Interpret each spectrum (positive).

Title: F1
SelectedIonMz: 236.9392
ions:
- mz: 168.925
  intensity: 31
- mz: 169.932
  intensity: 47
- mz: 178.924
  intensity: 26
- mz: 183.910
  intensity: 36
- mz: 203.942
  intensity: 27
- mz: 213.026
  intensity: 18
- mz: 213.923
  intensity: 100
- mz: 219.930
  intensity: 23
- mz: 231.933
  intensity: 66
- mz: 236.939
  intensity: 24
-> Reads as inorganic or metal-containing ion. (p = 0.80). It comes off at 10.7 min.

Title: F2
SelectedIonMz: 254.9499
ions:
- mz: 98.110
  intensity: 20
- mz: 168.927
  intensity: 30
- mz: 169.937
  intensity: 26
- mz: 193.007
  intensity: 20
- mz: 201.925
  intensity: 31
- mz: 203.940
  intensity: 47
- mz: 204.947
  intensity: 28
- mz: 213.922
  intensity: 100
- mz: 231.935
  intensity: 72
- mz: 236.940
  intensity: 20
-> Reads as inorganic or metal-containing ion. (p = 0.80). It comes off at 10.5 min.

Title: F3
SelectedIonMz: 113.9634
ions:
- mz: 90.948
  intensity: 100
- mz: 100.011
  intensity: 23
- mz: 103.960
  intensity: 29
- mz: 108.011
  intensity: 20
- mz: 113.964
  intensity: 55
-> Probably not a sample metabolite as such: iron adduct ion, FeC2H4NO+. A better scan would help confirm this. (p = 0.95). It comes off at 10.5 min.

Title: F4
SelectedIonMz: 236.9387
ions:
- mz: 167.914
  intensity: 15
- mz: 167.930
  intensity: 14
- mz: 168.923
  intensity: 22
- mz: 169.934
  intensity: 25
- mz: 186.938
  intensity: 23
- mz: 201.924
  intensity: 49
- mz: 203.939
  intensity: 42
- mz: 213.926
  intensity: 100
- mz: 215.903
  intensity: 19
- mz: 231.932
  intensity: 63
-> Reads as inorganic or metal-containing ion. (p = 0.80). It comes off at 10.9 min.

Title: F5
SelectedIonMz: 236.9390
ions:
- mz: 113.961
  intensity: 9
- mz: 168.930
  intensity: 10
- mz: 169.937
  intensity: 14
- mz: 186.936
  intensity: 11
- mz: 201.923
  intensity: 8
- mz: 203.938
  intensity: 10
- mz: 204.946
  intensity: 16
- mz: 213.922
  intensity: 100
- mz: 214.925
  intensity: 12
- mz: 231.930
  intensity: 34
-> Reads as inorganic or metal-containing ion. (p = 0.80). It comes off at 10.8 min.

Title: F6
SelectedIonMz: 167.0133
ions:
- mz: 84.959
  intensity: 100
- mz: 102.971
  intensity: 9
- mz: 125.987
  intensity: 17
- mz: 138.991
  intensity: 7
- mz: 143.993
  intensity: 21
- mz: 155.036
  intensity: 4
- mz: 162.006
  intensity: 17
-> Reads as inorganic or metal-containing ion. (p = 0.80). It comes off at 10.6 min.

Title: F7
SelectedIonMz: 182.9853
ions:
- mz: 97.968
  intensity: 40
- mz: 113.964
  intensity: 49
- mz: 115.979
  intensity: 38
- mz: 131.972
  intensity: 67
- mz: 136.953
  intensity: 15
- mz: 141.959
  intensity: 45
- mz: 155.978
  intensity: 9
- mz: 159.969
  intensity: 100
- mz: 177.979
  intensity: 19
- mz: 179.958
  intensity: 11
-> Reads as inorganic or metal-containing ion. (p = 0.80). It comes off at 10.5 min.

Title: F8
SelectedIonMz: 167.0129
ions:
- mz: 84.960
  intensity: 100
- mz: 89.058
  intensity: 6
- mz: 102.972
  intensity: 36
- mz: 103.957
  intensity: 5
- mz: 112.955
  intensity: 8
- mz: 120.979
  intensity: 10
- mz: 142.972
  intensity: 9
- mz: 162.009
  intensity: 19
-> Reads as inorganic or metal-containing ion. (p = 0.80). It comes off at 10.6 min.

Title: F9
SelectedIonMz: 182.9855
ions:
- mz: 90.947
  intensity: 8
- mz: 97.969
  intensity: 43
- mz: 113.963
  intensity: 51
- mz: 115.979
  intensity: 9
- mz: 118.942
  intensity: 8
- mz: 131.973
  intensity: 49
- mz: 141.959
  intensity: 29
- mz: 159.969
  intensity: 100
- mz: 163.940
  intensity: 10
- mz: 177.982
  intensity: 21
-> Reads as inorganic or metal-containing ion. (p = 0.80). It comes off at 10.5 min.

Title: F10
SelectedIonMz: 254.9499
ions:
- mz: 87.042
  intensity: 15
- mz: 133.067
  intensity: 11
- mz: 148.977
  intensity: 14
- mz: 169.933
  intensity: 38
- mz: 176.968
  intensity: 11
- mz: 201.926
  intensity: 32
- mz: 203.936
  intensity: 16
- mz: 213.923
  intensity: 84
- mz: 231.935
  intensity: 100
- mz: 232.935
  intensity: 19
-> Reads as inorganic or metal-containing ion. (p = 0.80). It comes off at 10.5 min.

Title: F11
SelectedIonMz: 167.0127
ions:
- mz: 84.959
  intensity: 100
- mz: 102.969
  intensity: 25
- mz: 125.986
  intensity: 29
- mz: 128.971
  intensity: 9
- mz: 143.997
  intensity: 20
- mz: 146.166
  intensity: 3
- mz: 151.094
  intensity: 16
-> Reads as inorganic or metal-containing ion. (p = 0.80). It comes off at 10.6 min.

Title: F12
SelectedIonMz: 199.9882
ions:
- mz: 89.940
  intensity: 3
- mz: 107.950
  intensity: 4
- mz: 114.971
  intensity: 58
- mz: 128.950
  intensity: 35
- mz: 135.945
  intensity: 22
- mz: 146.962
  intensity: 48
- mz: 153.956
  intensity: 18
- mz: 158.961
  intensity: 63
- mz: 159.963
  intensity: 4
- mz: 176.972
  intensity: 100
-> Reads as inorganic or metal-containing ion. (p = 0.80). It comes off at 10.5 min.

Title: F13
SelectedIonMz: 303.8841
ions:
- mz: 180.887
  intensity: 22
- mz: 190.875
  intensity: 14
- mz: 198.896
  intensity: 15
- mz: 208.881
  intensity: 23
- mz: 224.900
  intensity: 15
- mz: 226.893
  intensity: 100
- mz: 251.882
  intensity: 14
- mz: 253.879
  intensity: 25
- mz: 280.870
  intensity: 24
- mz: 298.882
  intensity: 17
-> Reads as inorganic or metal-containing ion. (p = 0.80). It comes off at 10.5 min.

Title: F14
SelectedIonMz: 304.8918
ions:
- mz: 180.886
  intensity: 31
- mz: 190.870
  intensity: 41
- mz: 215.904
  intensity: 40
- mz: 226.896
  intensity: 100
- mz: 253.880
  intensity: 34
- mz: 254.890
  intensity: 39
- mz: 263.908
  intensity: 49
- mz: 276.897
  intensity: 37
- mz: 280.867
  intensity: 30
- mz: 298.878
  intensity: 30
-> Reads as inorganic or metal-containing ion. A better scan would help confirm this. (p = 0.74). It comes off at 10.9 min.

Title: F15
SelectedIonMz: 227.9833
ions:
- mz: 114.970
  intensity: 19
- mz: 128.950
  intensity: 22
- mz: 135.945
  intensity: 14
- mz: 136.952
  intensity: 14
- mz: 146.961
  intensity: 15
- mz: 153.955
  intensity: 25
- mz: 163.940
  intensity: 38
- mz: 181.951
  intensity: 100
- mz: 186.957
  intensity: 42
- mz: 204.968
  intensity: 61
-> Reads as inorganic or metal-containing ion. (p = 0.80). It comes off at 10.5 min.

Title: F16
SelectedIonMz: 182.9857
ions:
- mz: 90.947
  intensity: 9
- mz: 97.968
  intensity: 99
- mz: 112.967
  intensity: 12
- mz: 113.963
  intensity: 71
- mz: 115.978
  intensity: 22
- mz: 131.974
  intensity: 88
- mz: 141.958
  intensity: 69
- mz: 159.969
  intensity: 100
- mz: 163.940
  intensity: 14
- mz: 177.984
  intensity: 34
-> Reads as inorganic or metal-containing ion. (p = 0.80). It comes off at 10.4 min.

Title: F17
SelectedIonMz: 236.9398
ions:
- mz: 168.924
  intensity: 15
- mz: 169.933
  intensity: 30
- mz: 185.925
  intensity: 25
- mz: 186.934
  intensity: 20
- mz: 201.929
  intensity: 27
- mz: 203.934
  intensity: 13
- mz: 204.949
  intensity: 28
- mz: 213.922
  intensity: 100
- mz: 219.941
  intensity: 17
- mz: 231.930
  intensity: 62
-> Reads as inorganic or metal-containing ion. (p = 0.80). It comes off at 10.7 min.

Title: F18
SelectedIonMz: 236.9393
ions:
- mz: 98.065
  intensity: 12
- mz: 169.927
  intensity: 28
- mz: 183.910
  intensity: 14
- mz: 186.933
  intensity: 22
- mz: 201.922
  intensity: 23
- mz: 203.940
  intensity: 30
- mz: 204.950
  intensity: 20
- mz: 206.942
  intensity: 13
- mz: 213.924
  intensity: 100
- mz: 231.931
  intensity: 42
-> Reads as inorganic or metal-containing ion. (p = 0.80). It comes off at 10.9 min.

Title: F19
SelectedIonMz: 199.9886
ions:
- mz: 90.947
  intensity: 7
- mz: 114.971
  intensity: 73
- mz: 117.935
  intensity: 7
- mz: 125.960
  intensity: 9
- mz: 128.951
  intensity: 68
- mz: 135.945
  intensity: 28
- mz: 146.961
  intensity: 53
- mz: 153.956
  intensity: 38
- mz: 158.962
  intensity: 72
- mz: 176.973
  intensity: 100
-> Reads as inorganic or metal-containing ion. (p = 0.80). It comes off at 10.4 min.

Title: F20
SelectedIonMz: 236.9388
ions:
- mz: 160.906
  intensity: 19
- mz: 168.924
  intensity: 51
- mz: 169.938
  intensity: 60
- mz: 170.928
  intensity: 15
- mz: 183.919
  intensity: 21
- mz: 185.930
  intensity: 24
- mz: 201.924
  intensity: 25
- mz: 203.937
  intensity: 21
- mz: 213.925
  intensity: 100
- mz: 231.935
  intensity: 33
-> Reads as inorganic or metal-containing ion. A better scan would help confirm this. (p = 0.78). It comes off at 10.8 min.

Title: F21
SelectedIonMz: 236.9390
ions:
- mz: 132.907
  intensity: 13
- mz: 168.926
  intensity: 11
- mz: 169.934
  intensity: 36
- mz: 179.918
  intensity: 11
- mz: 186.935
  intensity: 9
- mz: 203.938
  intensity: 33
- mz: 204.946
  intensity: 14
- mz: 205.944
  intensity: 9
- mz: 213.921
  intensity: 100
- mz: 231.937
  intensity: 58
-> Reads as inorganic or metal-containing ion. (p = 0.80). It comes off at 10.8 min.

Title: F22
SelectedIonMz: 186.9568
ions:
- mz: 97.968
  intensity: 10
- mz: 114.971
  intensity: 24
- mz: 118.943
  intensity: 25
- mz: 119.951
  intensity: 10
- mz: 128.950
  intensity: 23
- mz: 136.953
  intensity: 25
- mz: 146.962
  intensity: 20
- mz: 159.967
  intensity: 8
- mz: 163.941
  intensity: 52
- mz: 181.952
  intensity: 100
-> Reads as inorganic or metal-containing ion. (p = 0.80). It comes off at 10.4 min.

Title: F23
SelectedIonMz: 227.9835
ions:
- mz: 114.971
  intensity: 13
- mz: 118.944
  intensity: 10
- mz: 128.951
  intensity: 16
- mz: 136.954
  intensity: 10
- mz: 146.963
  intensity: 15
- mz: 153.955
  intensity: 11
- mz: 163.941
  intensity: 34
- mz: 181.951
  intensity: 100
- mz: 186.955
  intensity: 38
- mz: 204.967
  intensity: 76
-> Reads as inorganic or metal-containing ion. (p = 0.80). It comes off at 10.5 min.

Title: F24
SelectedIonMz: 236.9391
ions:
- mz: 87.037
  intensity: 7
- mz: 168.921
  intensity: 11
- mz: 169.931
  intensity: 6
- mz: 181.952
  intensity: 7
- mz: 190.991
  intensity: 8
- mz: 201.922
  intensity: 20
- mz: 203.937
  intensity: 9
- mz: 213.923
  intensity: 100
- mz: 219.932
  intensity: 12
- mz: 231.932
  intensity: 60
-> Reads as inorganic or metal-containing ion. (p = 0.80). It comes off at 10.8 min.

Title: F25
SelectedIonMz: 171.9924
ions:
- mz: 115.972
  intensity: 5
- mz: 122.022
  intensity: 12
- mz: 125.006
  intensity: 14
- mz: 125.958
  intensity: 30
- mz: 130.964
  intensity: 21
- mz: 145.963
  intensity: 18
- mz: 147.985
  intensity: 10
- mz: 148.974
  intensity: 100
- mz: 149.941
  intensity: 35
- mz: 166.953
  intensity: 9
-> Reads as inorganic or metal-containing ion. (p = 0.80). It comes off at 10.8 min.

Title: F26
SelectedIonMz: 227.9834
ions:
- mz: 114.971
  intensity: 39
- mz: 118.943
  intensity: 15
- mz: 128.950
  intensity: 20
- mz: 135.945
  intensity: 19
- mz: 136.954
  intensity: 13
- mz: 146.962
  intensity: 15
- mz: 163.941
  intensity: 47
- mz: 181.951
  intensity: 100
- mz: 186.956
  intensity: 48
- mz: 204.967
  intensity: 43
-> Reads as inorganic or metal-containing ion. (p = 0.80). It comes off at 10.5 min.

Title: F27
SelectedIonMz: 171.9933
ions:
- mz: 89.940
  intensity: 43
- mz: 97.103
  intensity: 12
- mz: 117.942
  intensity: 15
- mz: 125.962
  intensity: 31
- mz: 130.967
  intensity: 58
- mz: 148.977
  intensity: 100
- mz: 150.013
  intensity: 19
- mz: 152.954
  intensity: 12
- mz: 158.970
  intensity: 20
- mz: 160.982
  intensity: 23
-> Reads as inorganic or metal-containing ion. (p = 0.80). It comes off at 10.7 min.

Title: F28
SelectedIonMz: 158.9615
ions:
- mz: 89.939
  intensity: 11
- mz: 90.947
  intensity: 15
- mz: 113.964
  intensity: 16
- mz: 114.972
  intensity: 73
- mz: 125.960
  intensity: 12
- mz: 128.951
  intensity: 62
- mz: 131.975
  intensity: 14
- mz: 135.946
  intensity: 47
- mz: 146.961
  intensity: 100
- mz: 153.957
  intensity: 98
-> Reads as inorganic or metal-containing ion. (p = 0.80). It comes off at 10.9 min.

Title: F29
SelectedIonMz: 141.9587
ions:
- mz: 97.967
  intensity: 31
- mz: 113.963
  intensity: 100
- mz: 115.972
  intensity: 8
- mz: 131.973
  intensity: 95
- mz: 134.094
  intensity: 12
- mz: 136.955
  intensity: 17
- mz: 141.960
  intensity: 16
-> Reads as inorganic or metal-containing ion. (p = 0.80). It comes off at 10.5 min.

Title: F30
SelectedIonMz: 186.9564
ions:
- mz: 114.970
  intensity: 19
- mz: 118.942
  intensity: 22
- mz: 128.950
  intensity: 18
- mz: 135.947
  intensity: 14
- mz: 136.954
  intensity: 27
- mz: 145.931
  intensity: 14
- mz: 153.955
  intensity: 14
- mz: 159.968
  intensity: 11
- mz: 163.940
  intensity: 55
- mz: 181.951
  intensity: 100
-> Reads as inorganic or metal-containing ion. (p = 0.80). It comes off at 10.9 min.

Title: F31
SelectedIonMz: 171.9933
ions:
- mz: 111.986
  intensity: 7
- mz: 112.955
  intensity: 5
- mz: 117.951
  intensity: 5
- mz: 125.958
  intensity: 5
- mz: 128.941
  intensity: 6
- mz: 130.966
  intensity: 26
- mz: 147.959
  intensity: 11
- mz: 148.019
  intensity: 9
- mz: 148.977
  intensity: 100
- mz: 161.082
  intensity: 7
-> Reads as inorganic or metal-containing ion. (p = 0.80). It comes off at 10.6 min.

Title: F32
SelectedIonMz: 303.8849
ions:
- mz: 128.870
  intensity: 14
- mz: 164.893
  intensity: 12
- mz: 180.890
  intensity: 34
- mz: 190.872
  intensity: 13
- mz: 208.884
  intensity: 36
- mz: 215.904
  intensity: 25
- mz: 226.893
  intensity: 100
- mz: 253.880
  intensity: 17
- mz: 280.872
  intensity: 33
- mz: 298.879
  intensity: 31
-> Tentative composition C4H5Cl2KNO6S+. A better scan would help confirm this. It comes off at 10.5 min.

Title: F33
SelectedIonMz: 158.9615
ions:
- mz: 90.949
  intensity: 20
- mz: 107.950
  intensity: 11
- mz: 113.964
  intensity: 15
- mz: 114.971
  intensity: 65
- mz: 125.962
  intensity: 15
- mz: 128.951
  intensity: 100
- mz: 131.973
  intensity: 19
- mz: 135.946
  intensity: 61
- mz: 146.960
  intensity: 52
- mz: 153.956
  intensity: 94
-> Reads as inorganic or metal-containing ion. (p = 0.80). It comes off at 10.9 min.

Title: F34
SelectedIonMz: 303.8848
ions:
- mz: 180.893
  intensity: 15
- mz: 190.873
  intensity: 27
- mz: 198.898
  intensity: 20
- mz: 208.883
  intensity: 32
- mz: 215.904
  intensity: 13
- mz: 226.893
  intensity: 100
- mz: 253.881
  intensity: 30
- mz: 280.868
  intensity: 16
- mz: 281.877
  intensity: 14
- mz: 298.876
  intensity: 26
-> Tentative composition C4H5Cl2KNO6S+. A better scan would help confirm this. It comes off at 10.5 min.

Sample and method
Organism: Homo sapiens
Mass spectrometer: maXis
Study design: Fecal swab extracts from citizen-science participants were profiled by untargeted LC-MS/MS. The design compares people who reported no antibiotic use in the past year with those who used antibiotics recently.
Sample metadata: material: feces (swab extract); extract: 90% ethanol; method: RP C18 LC-MS/MS positive, maXis qTOF
Title: AMG 500 antibiotics 09222016
